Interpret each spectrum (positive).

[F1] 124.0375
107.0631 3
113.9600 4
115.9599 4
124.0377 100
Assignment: Reads as inorganic or metal-containing ion. This scan alone may not settle the call. It comes off at 4.9 min.

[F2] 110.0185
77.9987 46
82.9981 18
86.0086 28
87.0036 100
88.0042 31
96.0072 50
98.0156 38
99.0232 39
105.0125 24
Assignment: Likely magnesium adduct ion: MgC2H7O2Na+. It comes off at 4.6 min.

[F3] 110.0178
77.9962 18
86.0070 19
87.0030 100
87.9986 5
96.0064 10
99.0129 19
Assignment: Likely magnesium adduct ion: MgC2H7O2Na+. It comes off at 5.1 min.

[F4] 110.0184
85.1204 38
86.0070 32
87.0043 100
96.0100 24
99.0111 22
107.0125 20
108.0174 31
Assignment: Likely magnesium adduct ion: MgC2H7O2Na+. This scan alone may not settle the call. It comes off at 5.2 min.

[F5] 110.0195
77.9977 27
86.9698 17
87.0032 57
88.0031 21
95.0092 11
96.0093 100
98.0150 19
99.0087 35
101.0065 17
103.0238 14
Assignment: Likely magnesium adduct ion: MgC2H7O2Na+. It comes off at 5.3 min.

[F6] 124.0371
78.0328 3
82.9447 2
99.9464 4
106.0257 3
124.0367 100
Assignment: Ion formula probably C4H7NNaO2+. It comes off at 5.3 min.

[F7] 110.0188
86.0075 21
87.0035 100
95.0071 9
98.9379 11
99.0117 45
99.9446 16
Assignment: Likely magnesium adduct ion: MgC2H7O2Na+. This scan alone may not settle the call. It comes off at 4.7 min.

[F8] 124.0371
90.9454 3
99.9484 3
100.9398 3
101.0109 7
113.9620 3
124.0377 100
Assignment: Reads as inorganic or metal-containing ion. This scan alone may not settle the call. It comes off at 4.9 min.

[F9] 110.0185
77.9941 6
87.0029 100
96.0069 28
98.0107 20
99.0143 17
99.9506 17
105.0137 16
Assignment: Likely magnesium adduct ion: MgC2H7O2Na+. It comes off at 5.2 min.

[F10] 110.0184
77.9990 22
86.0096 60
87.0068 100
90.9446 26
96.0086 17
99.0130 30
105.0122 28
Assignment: Likely magnesium adduct ion: MgC2H7O2Na+. This scan alone may not settle the call. It comes off at 4.1 min.

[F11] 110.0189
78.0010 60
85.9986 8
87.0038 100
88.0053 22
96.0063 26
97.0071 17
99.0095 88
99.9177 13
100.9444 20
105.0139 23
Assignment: Likely magnesium adduct ion: MgC2H7O2Na+. It comes off at 5.2 min.

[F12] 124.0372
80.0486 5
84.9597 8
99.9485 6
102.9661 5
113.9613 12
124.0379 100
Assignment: Reads as inorganic or metal-containing ion. This scan alone may not settle the call. It comes off at 5.0 min.

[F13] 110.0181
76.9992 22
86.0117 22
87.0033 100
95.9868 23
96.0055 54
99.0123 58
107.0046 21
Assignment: Likely magnesium adduct ion: MgC2H7O2Na+. This scan alone may not settle the call. It comes off at 4.6 min.

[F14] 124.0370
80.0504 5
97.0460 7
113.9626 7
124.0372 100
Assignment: Reads as inorganic or metal-containing ion. This scan alone may not settle the call. It comes off at 5.1 min.

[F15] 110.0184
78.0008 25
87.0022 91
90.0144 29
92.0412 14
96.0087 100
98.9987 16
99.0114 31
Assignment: Likely magnesium adduct ion: MgC2H7O2Na+. It comes off at 4.6 min.

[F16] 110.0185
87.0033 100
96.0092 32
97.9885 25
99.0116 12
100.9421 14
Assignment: Likely magnesium adduct ion: MgC2H7O2Na+. This scan alone may not settle the call. It comes off at 4.5 min.

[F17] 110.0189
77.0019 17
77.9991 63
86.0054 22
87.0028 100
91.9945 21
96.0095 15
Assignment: Likely magnesium adduct ion: MgC2H7O2Na+. This scan alone may not settle the call. It comes off at 4.0 min.

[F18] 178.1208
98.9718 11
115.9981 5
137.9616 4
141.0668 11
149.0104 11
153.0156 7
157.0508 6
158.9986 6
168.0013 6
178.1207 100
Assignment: Ion formula probably C11H16NO+. This scan alone may not settle the call. It comes off at 4.6 min.

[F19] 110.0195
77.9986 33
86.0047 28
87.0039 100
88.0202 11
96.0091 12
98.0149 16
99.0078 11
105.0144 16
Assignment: Likely magnesium adduct ion: MgC2H7O2Na+. This scan alone may not settle the call. It comes off at 4.5 min.

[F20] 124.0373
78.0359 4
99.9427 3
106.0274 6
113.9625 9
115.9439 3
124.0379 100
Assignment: Ion formula probably C4H7NNaO2+. It comes off at 5.3 min.

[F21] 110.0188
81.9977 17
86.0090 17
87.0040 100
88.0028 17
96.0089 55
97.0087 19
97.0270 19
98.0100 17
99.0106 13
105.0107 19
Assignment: Likely magnesium adduct ion: MgC2H7O2Na+. This scan alone may not settle the call. It comes off at 4.8 min.

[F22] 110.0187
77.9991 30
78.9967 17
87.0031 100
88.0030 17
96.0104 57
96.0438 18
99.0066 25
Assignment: Likely magnesium adduct ion: MgC2H7O2Na+. It comes off at 4.0 min.

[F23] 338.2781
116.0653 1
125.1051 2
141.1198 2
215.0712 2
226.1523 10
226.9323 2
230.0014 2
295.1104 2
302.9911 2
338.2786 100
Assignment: No annotation. It comes off at 5.2 min.

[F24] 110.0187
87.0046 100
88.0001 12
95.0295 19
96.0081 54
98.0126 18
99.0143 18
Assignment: Likely magnesium adduct ion: MgC2H7O2Na+. It comes off at 5.2 min.

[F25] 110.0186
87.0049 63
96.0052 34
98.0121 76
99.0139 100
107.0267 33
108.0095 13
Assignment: Likely magnesium adduct ion: MgC2H7O2Na+. This scan alone may not settle the call. It comes off at 5.3 min.

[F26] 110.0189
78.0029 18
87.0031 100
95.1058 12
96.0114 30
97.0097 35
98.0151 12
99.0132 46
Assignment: Likely magnesium adduct ion: MgC2H7O2Na+. It comes off at 4.9 min.

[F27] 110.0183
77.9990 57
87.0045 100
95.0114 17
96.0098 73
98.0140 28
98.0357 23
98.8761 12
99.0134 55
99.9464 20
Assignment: Likely magnesium adduct ion: MgC2H7O2Na+. It comes off at 4.0 min.

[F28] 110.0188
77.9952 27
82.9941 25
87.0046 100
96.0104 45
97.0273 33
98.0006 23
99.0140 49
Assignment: Likely magnesium adduct ion: MgC2H7O2Na+. It comes off at 5.1 min.

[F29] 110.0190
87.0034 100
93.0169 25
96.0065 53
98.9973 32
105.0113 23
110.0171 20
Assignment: Likely magnesium adduct ion: MgC2H7O2Na+. This scan alone may not settle the call. It comes off at 4.6 min.

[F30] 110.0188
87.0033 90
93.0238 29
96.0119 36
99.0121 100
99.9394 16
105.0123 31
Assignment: Likely magnesium adduct ion: MgC2H7O2Na+. It comes off at 4.1 min.

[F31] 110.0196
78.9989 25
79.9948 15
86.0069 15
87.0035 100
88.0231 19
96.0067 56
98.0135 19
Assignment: Likely magnesium adduct ion: MgC2H7O2Na+. This scan alone may not settle the call. It comes off at 5.1 min.

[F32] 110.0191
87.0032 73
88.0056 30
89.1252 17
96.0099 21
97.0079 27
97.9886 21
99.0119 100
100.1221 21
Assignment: Likely magnesium adduct ion: MgC2H7O2Na+. This scan alone may not settle the call. It comes off at 4.9 min.

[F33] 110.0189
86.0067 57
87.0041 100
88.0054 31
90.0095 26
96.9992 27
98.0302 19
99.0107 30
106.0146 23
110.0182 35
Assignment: Likely magnesium adduct ion: MgC2H7O2Na+. This scan alone may not settle the call. It comes off at 4.9 min.

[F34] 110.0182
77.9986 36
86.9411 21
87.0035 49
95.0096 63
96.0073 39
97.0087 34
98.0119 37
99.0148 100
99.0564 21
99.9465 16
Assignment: Likely magnesium adduct ion: MgC2H7O2Na+. It comes off at 4.1 min.

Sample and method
Instrument: maXis
This injection: run type: blank
Dataset: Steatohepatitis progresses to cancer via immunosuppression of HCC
